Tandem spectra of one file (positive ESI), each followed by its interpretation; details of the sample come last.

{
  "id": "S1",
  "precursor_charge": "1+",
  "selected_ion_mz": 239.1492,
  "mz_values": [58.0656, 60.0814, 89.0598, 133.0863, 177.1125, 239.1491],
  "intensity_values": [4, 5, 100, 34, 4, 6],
  "label": ["", "", "C4H9O2+ loss of C6H14O4", "C6H13O3+ loss of C4H10O3", "C8H17O4+ loss of C2H6O2", "C10H23O6+ (precursor)"]
}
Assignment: Likely pentaethylene glycol, OCCOCCOCCOCCOCCO (C10H22O6, [M+H]+). Class: Organooxygen compounds. (p = 0.84). tR 158 s.
Candidates for C10H22O6 [M+H]+, with the chance of each: 0.84 pentaethylene glycol, OCCOCCOCCOCCOCCO; 0.16 other

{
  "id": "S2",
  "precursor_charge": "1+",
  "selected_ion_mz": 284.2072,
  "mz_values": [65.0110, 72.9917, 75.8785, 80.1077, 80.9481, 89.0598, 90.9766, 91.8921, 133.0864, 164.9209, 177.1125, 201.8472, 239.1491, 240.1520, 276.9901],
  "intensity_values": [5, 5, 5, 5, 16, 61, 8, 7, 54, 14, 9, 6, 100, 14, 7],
  "label": ["", "C2HO3+", "", "", "", "C4H9O2+ loss of C8H21NO4", "", "", "C6H13O3+ loss of C6H17NO3", "", "", "", "C10H23O6+ loss of C2H7N", "", ""]
}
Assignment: Ion C12H30NO6+, likely [M+NH4]+ of C12H26O6; structure open. Class: Organooxygen compounds. (p = 0.81). tR 159 s.
Candidates for C12H26O6 [M+NH4]+, with the chance of each: 0.28 3,6,9,12,15-Pentaoxaheptadecan-1-ol, CCOCCOCCOCCOCCOCCO; 0.72 other

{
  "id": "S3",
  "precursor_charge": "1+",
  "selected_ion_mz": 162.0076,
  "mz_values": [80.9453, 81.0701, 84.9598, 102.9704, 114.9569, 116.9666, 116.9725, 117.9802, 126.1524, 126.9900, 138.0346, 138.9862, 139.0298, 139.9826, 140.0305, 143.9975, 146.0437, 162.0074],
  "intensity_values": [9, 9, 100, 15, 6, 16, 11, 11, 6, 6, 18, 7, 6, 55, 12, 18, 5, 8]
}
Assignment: Likely inorganic or metal-containing ion. (p = 0.80). tR 160 s.

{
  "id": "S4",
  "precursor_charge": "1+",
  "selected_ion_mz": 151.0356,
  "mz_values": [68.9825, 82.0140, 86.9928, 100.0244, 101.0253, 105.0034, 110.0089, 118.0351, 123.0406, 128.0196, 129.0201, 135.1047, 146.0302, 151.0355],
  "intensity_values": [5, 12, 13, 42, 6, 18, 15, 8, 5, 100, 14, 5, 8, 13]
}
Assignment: Reads as magnesium adduct ion (MgC5H7N2O2+). (p = 0.79). tR 160 s.

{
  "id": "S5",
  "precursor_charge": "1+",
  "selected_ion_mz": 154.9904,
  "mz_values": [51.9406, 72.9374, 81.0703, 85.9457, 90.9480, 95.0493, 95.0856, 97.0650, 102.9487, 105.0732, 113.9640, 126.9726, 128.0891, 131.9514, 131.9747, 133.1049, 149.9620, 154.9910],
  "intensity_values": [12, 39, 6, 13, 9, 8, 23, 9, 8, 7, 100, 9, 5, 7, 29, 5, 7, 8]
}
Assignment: Likely inorganic or metal-containing ion. (p = 0.80). tR 161 s.

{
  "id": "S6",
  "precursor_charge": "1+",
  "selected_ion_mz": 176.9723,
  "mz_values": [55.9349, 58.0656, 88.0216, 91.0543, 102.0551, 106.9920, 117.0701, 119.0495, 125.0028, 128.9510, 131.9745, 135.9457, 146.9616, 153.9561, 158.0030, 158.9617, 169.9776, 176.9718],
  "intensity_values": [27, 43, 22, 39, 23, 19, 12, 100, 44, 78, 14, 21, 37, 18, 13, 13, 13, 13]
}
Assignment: Reads as iron adduct ion (FeC3H7NO4+). (p = 0.95). tR 163 s.

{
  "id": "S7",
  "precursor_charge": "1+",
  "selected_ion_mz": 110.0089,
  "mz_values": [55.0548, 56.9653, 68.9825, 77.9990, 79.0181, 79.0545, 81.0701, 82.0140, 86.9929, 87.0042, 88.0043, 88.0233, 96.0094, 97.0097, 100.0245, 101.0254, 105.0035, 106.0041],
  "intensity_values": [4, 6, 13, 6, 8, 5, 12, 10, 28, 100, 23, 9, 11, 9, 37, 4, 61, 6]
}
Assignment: Reads as magnesium adduct ion (MgC3H4NO2+). (p = 0.94). tR 163 s.

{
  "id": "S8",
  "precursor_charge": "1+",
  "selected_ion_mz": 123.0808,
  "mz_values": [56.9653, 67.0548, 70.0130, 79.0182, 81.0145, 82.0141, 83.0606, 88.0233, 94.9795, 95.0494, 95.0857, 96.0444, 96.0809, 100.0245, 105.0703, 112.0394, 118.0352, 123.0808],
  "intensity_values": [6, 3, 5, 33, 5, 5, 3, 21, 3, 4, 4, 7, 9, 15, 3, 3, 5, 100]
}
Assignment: Ion C8H11O+, likely [M+H]+ of C8H10O; structure open. tR 165 s.

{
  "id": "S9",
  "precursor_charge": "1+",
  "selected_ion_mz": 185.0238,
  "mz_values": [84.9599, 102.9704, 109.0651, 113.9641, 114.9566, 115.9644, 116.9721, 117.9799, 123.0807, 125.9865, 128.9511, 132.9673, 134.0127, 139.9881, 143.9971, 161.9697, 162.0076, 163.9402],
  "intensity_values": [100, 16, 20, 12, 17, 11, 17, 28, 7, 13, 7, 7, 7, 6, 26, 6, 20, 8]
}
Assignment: Likely inorganic or metal-containing ion. (p = 0.80). tR 167 s.

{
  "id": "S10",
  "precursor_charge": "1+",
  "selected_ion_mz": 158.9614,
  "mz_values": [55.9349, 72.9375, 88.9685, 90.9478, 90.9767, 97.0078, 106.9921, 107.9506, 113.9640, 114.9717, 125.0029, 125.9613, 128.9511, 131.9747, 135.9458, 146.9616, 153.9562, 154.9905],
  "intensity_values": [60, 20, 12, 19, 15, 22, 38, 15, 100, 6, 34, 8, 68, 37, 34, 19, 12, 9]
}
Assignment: Likely inorganic or metal-containing ion. (p = 0.80). tR 170 s.

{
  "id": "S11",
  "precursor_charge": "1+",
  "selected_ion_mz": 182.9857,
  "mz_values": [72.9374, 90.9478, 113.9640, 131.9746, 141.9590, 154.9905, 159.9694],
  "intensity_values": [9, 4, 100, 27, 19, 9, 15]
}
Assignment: Likely inorganic or metal-containing ion. (p = 0.80). tR 170 s.

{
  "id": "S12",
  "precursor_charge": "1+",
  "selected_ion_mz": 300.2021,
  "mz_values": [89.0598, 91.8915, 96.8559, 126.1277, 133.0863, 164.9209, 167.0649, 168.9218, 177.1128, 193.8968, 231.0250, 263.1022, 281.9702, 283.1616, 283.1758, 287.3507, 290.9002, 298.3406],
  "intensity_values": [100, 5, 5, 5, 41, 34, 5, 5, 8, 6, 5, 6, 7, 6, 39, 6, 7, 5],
  "label": ["C4H9O2+", "", "", "", "C6H13O3+ loss of C6H17NO4", "", "", "", "", "", "", "", "", "", "C12H27O7+ loss of NH3", "", "", ""]
}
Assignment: Likely Hexaethylene glycol, OCCOCCOCCOCCOCCOCCO (C12H26O7, [M+NH4]+). Class: Organooxygen compounds. A better scan would help confirm this. (p = 0.88). tR 171 s.
Candidates for C12H26O7 [M+NH4]+, with the chance of each: 0.88 Hexaethylene glycol, OCCOCCOCCOCCOCCOCCO; 0.12 other

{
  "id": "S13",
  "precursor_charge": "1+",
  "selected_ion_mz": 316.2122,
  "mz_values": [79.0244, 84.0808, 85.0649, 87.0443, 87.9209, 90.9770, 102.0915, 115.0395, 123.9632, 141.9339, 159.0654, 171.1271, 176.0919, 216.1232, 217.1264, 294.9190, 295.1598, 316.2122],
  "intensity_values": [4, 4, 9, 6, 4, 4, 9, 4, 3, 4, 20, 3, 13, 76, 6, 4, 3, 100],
  "label": ["", "C5H10N+", "C5H9O+", "C4H7O2+", "", "", "C5H12NO+", "C5H7O3+", "", "", "C7H11O4+ loss of C9H19NO", "", "C7H14NO4+ loss of C9H16O", "C10H18NO4+ loss of C6H12O", "", "", "", "C16H30NO5+ (precursor)"]
}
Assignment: [M+H]+ of C16H29NO5; best candidate, uncertain: COC(=O)CCC(=O)OCCN1C(C)(C)CC(O)CC1(C)C. (p = 0.62). tR 174 s.
Candidates for C16H29NO5 [M+H]+, with the chance of each: 0.62 COC(=O)CCC(=O)OCCN1C(C)(C)CC(O)CC1(C)C; 0.06 C=C(CC(=O)OC)OOCCN1C(C)(C)CC(O)CC1(C)C; 0.03 COC(=O)CCC(=O)OCCN1C(C)(C)CCC(O)C1(C)C; 0.29 other

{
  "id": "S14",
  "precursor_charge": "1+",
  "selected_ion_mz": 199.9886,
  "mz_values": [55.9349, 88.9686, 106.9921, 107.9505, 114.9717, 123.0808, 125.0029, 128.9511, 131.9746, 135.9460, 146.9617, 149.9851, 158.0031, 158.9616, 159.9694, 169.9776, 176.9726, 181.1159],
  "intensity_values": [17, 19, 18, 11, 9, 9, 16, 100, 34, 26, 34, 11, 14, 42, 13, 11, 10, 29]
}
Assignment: Likely inorganic or metal-containing ion. (p = 0.80). tR 175 s.

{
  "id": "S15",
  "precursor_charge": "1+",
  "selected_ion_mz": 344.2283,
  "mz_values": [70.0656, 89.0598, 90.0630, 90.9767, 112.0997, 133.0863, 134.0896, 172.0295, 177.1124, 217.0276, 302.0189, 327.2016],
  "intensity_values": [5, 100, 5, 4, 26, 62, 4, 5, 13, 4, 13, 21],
  "label": ["", "C4H9O2+", "", "", "", "C6H13O3+", "", "", "C8H17O4+ loss of C6H17NO4", "", "", "C14H31O8+ loss of NH3"]
}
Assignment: Likely heptaethylene glycol, OCCOCCOCCOCCOCCOCCOCCO (C14H30O8, [M+NH4]+). Class: Organooxygen compounds. (p = 0.89). tR 178 s.
Candidates for C14H30O8 [M+NH4]+, with the chance of each: 0.89 heptaethylene glycol, OCCOCCOCCOCCOCCOCCOCCO; 0.11 other

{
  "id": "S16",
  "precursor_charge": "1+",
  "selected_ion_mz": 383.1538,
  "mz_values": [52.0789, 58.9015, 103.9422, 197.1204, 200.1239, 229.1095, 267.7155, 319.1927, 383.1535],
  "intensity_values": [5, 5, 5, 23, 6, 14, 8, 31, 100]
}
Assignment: Ranked ion formulas (unconfirmed): C20H23N4O2S+ (63% of fragment height). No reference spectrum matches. tR 183 s.

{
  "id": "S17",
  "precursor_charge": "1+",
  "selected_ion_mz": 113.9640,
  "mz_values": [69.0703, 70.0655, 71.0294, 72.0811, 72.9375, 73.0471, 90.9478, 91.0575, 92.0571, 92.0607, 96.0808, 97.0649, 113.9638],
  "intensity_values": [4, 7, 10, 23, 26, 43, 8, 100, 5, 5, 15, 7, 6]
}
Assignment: Formula: undetermined. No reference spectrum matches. tR 185 s.

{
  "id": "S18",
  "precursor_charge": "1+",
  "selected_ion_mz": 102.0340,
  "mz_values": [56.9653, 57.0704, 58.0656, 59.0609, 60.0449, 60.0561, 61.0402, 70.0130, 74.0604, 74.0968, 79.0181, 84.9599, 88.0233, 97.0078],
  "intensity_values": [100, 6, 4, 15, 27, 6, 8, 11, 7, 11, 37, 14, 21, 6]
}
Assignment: Formula: undetermined. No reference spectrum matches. tR 185 s.

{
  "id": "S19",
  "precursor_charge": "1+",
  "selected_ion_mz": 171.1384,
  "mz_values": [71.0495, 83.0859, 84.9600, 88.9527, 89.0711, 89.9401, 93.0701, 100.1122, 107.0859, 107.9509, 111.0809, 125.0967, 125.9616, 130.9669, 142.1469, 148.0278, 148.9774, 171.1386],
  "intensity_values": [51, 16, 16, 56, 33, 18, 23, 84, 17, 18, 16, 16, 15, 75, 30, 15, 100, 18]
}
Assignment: Ion C10H19O2+, likely [M+H]+ of C10H18O2; structure open. Much of the strong signal is not assigned to this ion. tR 186 s.

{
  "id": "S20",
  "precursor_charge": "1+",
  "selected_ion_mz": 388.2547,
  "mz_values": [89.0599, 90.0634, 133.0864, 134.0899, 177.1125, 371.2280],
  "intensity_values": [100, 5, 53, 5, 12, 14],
  "label": ["C4H9O2+", "", "C6H13O3+", "", "C8H17O4+", "C16H35O9+ loss of NH3"]
}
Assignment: Likely Octaethylene glycol, OCCOCCOCCOCCOCCOCCOCCOCCO (C16H34O9, [M+NH4]+). Class: Organooxygen compounds. (p = 0.89). tR 187 s.
Candidates for C16H34O9 [M+NH4]+, with the chance of each: 0.89 Octaethylene glycol, OCCOCCOCCOCCOCCOCCOCCOCCO; 0.11 other

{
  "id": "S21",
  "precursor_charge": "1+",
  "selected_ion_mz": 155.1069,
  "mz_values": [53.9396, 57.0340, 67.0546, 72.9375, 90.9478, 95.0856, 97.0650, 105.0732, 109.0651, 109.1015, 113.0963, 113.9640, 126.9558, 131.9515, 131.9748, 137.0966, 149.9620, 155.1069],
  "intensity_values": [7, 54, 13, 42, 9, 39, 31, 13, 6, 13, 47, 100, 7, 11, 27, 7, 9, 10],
  "label": ["", "C3H5O+ loss of C6H10O", "C5H7+ loss of C4H8O2", "", "", "C7H11+ loss of C2H4O2", "C6H9O+ loss of C3H6O", "", "C7H9O+ loss of C2H6O", "C8H13+ loss of CH2O2", "C7H13O+ loss of C2H2O", "", "", "", "", "C9H13O+ loss of H2O", "", "C9H15O2+ (precursor)"]
}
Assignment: Best ion formula, uncertain: C9H15O2+. (p = 0.52). tR 189 s.
Candidates for C9H14O2 [M+H]+, with the chance of each: 0.31 non-3-ene-2,7-dione, CCC(=O)CCC=CC(C)=O; 0.05 4-methyloct-3-ene-2,6-dione, CCC(=O)CC(C)=CC(C)=O; 0.04 4-methyloct-4-ene-3,6-dione, CCC(=O)C=C(C)C(=O)CC; 0.60 other

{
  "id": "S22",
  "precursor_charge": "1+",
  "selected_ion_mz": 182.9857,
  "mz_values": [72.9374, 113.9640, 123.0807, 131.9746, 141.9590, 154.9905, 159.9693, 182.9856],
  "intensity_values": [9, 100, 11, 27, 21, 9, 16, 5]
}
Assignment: Likely inorganic or metal-containing ion. (p = 0.80). tR 191 s.

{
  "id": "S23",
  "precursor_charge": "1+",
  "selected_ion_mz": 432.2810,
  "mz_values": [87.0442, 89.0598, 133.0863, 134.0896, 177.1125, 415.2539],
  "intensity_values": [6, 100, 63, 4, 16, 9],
  "label": ["C4H7O2+", "C4H9O2+", "C6H13O3+", "", "C8H17O4+", "C18H39O10+ loss of NH3"]
}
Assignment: Likely Nonaethylene glycol, OCCOCCOCCOCCOCCOCCOCCOCCOCCO (C18H38O10, [M+NH4]+). Class: Organooxygen compounds. (p = 0.87). tR 194 s.
Candidates for C18H38O10 [M+NH4]+, with the chance of each: 0.87 Nonaethylene glycol, OCCOCCOCCOCCOCCOCCOCCOCCOCCO; 0.13 other

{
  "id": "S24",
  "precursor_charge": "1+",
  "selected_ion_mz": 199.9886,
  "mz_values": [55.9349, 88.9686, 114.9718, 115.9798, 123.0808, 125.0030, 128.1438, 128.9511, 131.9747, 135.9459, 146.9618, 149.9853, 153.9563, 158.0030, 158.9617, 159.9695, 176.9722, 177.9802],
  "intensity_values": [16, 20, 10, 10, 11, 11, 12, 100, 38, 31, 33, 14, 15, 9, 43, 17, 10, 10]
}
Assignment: Likely inorganic or metal-containing ion. (p = 0.80). tR 196 s.

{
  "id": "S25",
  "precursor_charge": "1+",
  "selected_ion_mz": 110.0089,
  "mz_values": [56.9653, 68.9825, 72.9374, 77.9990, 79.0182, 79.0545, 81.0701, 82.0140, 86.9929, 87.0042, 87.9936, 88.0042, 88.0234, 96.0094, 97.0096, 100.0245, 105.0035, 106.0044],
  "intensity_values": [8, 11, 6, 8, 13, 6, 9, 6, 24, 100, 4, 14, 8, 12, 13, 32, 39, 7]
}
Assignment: Reads as magnesium adduct ion (MgC3H4NO2+). (p = 0.94). tR 198 s.

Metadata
MS platform: Q Exactive
This injection: run type: blank
Dataset: Nicotine Feeding Response Metabolomics
Tags: nicotine, untargetted metabolomics
Accession: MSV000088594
